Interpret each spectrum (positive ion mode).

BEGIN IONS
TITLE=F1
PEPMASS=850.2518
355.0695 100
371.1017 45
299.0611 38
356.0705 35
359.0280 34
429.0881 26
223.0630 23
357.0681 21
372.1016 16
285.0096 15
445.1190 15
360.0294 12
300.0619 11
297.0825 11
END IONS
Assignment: Reads as siloxane background ion. Eluted at 655 s.

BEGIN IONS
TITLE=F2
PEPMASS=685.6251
386.3422 100 C26H44NO+
384.3268 66 C26H42NO+
387.3457 29
401.3537 26 C26H45N2O+
667.6124 25 C44H79N2O2+ loss of H2O
403.3679 22 C26H47N2O+
385.3296 17
105.0702 12 C8H9+
668.6177 12
355.2990 8 C25H39O+
404.3739 6
402.3559 6
388.3482 6
END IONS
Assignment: Best ion formula, uncertain: C44H81N2O3+. Eluted at 663 s.
Structure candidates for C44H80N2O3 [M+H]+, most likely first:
  CCCCCCCCCCCCCCCCCC(=O)NCc1cccc(CNC(=O)CCCCCCCCCCC(O)CCCCCC)c1: 0.26
  none of these: 0.74

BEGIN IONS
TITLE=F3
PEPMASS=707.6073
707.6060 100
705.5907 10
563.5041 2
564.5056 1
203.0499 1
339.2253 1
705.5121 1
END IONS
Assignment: Best ion formula, uncertain: C44H84ClN2S+. A better scan would help confirm this. Eluted at 664 s.

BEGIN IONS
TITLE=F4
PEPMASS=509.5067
282.2799 100 C18H36NO+
254.2485 97 C16H32NO+
283.2795 18
255.2505 17
271.2732 15 C16H35N2O+
226.2159 15 C14H28NO+
281.2933 14
299.3080 14 C18H39N2O+
310.3104 12 C20H40NO+
256.2581 12
253.2622 11
311.3117 4
509.5088 4 precursor
END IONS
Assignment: [M+H]+ of C32H64N2O2; a weak lead is N-[2-(tetradecanoylamino)ethyl]hexadecanamide, CCCCCCCCCCCCCCCC(=O)NCCNC(=O)CCCCCCCCCCCCC or something close to it. Likely class: Fatty Acyls. Eluted at 669 s.
Structure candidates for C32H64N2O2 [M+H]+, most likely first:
  N-[2-(tetradecanoylamino)ethyl]hexadecanamide, CCCCCCCCCCCCCCCC(=O)NCCNC(=O)CCCCCCCCCCCCC: 0.50
  none of these: 0.50

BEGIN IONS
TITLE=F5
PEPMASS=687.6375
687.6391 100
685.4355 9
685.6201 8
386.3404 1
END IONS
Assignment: The ion is C42H84N2NaO3+. This ion alone may not settle the call. Eluted at 679 s.

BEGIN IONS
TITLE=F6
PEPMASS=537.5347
282.2794 100 C18H36NO+
299.3066 25 C18H39N2O+
283.2834 21
281.2960 18 C18H37N2+
300.3085 4
END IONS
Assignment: [M+H]+ of C34H68N2O2; a weak lead is N-[2-(hexadecanoylamino)ethyl]hexadecanamide, CCCCCCCCCCCCCCCC(=O)NCCNC(=O)CCCCCCCCCCCCCCC or something close to it. Likely class: Fatty Acyls. Eluted at 717 s.
Structure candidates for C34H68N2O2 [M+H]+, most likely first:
  N-[2-(hexadecanoylamino)ethyl]hexadecanamide, CCCCCCCCCCCCCCCC(=O)NCCNC(=O)CCCCCCCCCCCCCCC: 0.68
  none of these: 0.32

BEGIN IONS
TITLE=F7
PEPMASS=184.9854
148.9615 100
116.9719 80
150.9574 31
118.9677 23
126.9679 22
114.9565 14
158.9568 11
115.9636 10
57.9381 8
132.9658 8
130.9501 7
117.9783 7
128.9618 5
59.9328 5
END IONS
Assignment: Reads as inorganic or metal-containing ion. Eluted at 793 s.

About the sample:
Instrument: maXis
Method: C18 UHPLC, positive mode, maXis Impact
Run type: blank
Data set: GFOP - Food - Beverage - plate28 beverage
